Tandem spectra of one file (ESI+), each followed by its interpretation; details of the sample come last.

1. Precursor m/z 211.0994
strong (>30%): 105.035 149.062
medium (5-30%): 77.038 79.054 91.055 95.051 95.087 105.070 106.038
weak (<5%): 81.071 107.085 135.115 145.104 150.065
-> Peaks explained: 149.062 C9H9O2+, 105.035 C7H5O+, 95.051 C6H7O+, 91.055 C7H7+. Likely formula C11H14O4 ([M+H]+, ion C11H15O4+). (p = 0.84). tR 4.1 min.
Candidates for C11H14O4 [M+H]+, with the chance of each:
  0.17 2-(2-Hydroxyethoxy)ethyl benzoate, O=C(OCCOCCO)c1ccccc1
  0.05 2-(methoxymethoxy)ethyl benzoate, COCOCCOC(=O)c1ccccc1
  0.78 something else

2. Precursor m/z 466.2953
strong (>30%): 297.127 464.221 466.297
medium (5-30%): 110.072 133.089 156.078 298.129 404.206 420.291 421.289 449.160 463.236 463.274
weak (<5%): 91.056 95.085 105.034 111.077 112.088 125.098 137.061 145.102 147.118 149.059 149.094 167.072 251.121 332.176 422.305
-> Mass differences fit CH2O2 to 420.291. No formula scored well. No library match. tR 4.2 min.

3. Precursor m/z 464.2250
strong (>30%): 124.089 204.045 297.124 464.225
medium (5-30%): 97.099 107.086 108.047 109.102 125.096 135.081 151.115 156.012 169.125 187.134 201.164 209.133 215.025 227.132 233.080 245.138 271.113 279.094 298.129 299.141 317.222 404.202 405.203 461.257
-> Mass differences fit C2H4O2 to 404.202. By mass alone: 169.125 C10H17O2+, 109.102 C8H13+. No formula scored well. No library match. tR 4.3 min.

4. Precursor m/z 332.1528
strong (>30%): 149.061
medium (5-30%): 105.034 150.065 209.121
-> [M+NH4]+ of C18H18O5, probably Diethylene glycol dibenzoate, O=C(OCCOCCOC(=O)c1ccccc1)c1ccccc1. Likely class: Benzene and substituted derivatives. A better scan would help confirm this. (p = 0.84). tR 4.3 min.
Candidates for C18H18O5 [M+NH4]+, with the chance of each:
  0.84 Diethylene glycol dibenzoate, O=C(OCCOCCOC(=O)c1ccccc1)c1ccccc1
  0.16 something else

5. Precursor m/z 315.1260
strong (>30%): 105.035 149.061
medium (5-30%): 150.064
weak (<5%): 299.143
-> Likely Diethylene glycol dibenzoate, O=C(OCCOCCOC(=O)c1ccccc1)c1ccccc1 or a close isomer (C18H18O5, [M+H]+). (p = 0.89). tR 4.3 min.
Candidates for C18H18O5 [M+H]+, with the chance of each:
  0.48 Diethylene glycol dibenzoate, O=C(OCCOCCOC(=O)c1ccccc1)c1ccccc1
  0.52 something else

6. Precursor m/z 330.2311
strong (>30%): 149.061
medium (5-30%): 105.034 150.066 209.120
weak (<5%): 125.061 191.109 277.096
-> Likely formula C17H28O5 ([M+NH4]+, ion C17H32NO5+). A better scan would help confirm this. (p = 0.75). tR 4.4 min.

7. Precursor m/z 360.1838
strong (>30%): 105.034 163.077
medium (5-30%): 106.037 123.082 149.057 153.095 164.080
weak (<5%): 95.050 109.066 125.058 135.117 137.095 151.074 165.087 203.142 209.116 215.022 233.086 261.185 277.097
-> Peaks explained: 163.077 C10H11O2+, 123.082 C8H11O+, 105.034 C7H5O+. [M+NH4]+ of C20H22O5; best candidate, uncertain: Di(propylene glycol) dibenzoate, CC(COCC(C)OC(=O)c1ccccc1)OC(=O)c1ccccc1. (p = 0.61). tR 4.4 min.
Candidates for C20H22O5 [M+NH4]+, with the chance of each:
  0.61 Di(propylene glycol) dibenzoate, CC(COCC(C)OC(=O)c1ccccc1)OC(=O)c1ccccc1
  0.14 2-(2-benzoyloxypropoxy)propyl benzoate, CC(COC(=O)c1ccccc1)OCC(C)OC(=O)c1ccccc1
  0.06 2-(1-benzoyloxypropan-2-yloxy)propyl benzoate, CC(COC(=O)c1ccccc1)OC(C)COC(=O)c1ccccc1
  0.04 3-(3-benzoyloxypropoxy)propyl benzoate, O=C(OCCCOCCCOC(=O)c1ccccc1)c1ccccc1
  0.15 something else

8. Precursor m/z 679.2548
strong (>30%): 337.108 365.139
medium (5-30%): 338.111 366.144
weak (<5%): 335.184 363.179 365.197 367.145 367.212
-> Ranked ion formulas (unconfirmed): C40H39O10+ (95% of fragment height). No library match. tR 4.4 min.

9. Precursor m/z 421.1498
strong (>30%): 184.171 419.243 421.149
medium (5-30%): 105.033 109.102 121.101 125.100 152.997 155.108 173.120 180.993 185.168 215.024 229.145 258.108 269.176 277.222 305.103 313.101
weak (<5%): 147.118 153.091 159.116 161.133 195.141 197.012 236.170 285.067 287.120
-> Tentative composition C19H26NaO9+. A better scan would help confirm this. tR 4.5 min.

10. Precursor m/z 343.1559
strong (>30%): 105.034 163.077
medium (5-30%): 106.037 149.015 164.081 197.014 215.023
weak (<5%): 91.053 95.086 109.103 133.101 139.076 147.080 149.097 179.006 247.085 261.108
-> Fragments: 163.077 C10H11O2+, 149.097 C10H13O+, 105.034 C7H5O+. [M+H]+ of C20H22O5; best candidate, uncertain: Di(propylene glycol) dibenzoate, CC(COCC(C)OC(=O)c1ccccc1)OC(=O)c1ccccc1. Likely class: Benzene and substituted derivatives. (p = 0.58). tR 4.5 min.
Candidates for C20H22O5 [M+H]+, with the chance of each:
  0.58 Di(propylene glycol) dibenzoate, CC(COCC(C)OC(=O)c1ccccc1)OC(=O)c1ccccc1
  0.11 2-(2-benzoyloxypropoxy)propyl benzoate, CC(COC(=O)c1ccccc1)OCC(C)OC(=O)c1ccccc1
  0.10 3-(3-benzoyloxypropoxy)propyl benzoate, O=C(OCCCOCCCOC(=O)c1ccccc1)c1ccccc1
  0.09 2-(1-benzoyloxypropan-2-yloxy)propyl benzoate, CC(COC(=O)c1ccccc1)OC(C)COC(=O)c1ccccc1
  0.12 something else

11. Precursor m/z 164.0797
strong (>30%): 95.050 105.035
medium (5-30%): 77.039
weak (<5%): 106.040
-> Likely formula C10H10O2 ([M+H]+, ion C10H11O2+). What was isolated is the M+1 isotope of that ion. (p = 0.89). tR 4.6 min.

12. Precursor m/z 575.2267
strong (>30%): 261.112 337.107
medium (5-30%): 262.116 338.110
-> Tentative composition C31H36NaO9+. (p = 0.60). tR 4.6 min.

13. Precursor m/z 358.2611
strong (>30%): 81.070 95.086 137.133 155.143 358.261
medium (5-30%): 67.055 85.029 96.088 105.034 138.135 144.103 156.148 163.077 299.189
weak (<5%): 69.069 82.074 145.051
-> Fragment formulas: 155.143 C10H19O+, 137.133 C10H17+, 95.086 C7H11+. Likely formula C19H35NO5 ([M+H]+, ion C19H36NO5+). (p = 0.79). tR 4.6 min.

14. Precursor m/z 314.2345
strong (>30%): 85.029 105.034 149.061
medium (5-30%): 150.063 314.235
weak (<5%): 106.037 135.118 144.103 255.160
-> Composition C17H32NO4+; not identified further. A better scan would help confirm this. (p = 0.91). tR 4.7 min.

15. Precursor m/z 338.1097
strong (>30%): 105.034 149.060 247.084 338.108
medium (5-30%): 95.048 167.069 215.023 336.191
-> [M+Na]+ of C18H18O5, probably Diethylene glycol dibenzoate, O=C(OCCOCCOC(=O)c1ccccc1)c1ccccc1. What was isolated is the M+1 isotope of that ion. (p = 0.74). tR 4.8 min.

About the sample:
Organism or sample type: Homo sapiens
Mass spectrometer: maXis
Preparation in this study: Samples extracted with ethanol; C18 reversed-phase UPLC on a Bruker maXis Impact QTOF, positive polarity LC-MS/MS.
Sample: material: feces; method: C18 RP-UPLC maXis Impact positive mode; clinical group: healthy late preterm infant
